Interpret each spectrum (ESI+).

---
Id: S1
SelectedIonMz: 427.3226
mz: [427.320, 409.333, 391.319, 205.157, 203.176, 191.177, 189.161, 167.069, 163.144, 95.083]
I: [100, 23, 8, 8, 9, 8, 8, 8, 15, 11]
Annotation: Best ion formula, uncertain: C28H43O3+. This scan alone may not settle the call. tR 643 s.

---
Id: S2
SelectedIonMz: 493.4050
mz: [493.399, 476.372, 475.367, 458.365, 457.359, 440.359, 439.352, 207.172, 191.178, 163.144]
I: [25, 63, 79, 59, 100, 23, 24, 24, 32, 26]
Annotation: Best ion formula, uncertain: C30H54NO4+. What was isolated is the M+1 isotope of that ion. (p = 0.69). tR 645 s.

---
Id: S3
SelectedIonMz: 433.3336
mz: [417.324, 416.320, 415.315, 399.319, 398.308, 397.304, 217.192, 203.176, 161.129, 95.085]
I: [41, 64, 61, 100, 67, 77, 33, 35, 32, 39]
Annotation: The ion is C27H45O4+. Some main peaks are unassigned, so the spectrum may be mixed. tR 647 s.

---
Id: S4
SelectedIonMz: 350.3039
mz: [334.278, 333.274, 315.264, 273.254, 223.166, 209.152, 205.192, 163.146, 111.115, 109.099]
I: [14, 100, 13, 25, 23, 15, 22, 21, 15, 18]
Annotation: Neutral losses: NH3 to 333.274, H2O + NH3 to 315.264. Ranked ion formulas (unconfirmed): C22H40NO2+ (46% of fragment height); C20H41NNaO2+ (95% of fragment height). If C22H40NO2+: fragments: 333.274 C22H37O2+, 315.264 C22H35O+, 209.152 C13H21O2+, 111.115 C8H15+. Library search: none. tR 651 s.

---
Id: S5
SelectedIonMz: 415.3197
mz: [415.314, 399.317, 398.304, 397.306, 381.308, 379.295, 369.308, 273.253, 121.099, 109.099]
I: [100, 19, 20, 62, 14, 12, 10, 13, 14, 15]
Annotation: Neutral losses: H2O to 397.306, 2 H2O to 379.295. No confident formula. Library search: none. tR 655 s.

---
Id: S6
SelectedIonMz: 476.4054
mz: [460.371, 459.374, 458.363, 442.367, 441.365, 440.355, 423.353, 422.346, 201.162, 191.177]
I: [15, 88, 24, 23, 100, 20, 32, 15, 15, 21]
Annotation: C30H54NO3+; most likely C30H50O3 as [M+NH4]+. No structure assigned. tR 658 s.

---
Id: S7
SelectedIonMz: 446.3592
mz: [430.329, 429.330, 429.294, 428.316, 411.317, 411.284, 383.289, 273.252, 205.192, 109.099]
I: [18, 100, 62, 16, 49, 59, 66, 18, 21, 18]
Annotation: The ion is C28H48NO3+. This scan alone may not settle the call. tR 659 s.

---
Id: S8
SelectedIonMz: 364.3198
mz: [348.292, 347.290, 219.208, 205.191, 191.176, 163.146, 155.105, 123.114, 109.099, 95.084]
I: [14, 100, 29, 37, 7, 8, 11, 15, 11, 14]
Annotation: Neutral losses: NH3 to 347.290. Ranked ion formulas (unconfirmed): C18H42N3O4+ (82% of fragment height); C21H43NNaO2+ (91% of fragment height). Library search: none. tR 667 s.

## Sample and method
Organism: Euphorbia platyclada
MS platform: Maxis II q-TOF
Preparation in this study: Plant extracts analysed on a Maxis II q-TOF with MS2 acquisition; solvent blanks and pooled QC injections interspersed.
Dataset: Various plant parts
